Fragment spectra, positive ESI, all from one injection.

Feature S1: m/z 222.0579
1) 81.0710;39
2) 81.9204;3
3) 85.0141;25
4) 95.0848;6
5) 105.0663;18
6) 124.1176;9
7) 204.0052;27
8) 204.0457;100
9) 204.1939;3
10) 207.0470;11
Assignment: Precursor loses H2O to 204.0457. Formula candidates: C11H12NO2S+ (score 0.86, explains 63%). Top candidate: [M+H]+ of C11H11NO2S. If C11H12NO2S+: fragment formulas: 204.0457 C11H10NOS+, 81.0710 C6H9+. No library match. RT = 1283 s

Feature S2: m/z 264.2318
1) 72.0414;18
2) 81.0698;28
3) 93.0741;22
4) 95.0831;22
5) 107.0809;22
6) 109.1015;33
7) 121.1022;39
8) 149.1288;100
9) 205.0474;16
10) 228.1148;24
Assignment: Best ion formula, uncertain: C17H30NO+. This scan alone may not settle the call. Some main peaks are unassigned, so the spectrum may be mixed. RT = 1306 s

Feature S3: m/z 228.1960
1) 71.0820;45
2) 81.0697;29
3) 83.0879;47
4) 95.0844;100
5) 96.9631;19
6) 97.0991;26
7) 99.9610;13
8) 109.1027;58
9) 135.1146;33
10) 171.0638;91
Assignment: Ion formula C13H26NO2+; adduct and structure open. Some main peaks are unassigned, so the spectrum may be mixed. RT = 1285 s

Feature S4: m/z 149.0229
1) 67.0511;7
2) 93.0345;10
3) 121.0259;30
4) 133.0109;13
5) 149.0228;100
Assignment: Best ion formula, uncertain: C8H5O3+. RT = 1361 s

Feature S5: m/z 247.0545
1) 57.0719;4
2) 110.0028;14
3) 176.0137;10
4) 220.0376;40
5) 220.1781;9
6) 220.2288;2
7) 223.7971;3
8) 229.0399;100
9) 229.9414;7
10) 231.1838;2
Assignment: Formula candidates: C12H8FN2O3+ (score 0.39, explains 65%). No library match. RT = 1303 s

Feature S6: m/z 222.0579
1) 57.0699;3
2) 85.0130;13
3) 109.1003;25
4) 109.1438;4
5) 152.0064;25
6) 203.1476;2
7) 204.0470;100 C11H10NOS+ (H2O lost)
8) 204.2076;4
Assignment: Ion C11H12NO2S+, likely [M+H]+ of C11H11NO2S; structure open. This scan alone may not settle the call. RT = 1307 s

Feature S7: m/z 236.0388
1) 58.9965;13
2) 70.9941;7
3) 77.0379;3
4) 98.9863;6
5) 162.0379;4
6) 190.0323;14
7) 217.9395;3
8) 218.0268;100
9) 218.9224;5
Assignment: Precursor loses H2O to 218.0268, CH2O2 to 190.0323. Formula candidates: C11H10NO3S+ (score 0.84, explains 76%). Top candidate: [M+H]+ of C11H9NO3S. If C11H10NO3S+: fragment formulas: 218.0268 C11H8NO2S+, 190.0323 C10H8NOS+, 70.9941 C3H3S+, 58.9965 C2H3S+. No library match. RT = 1293 s

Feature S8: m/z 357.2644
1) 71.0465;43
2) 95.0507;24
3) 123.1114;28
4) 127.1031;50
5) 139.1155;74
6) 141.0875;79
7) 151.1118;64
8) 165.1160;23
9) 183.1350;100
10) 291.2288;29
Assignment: Small ions: 95.0507 C6H7O+. Formula: undetermined. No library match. RT = 1290 s

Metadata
Organism: Streptomyces sp.
Instrument: 6530A Q-TOF LC/MS
Study design: Extracts of environmental Streptomyces and Nocardia actinobacterial isolates from Mexico were profiled by LC-MS/MS for natural products discovery. The design is a survey of isolates without treatment groups.
Latitude and longitude as deposited: 18.06 N, 89.48 W
Study: Mexican Actinobacterial Isolates
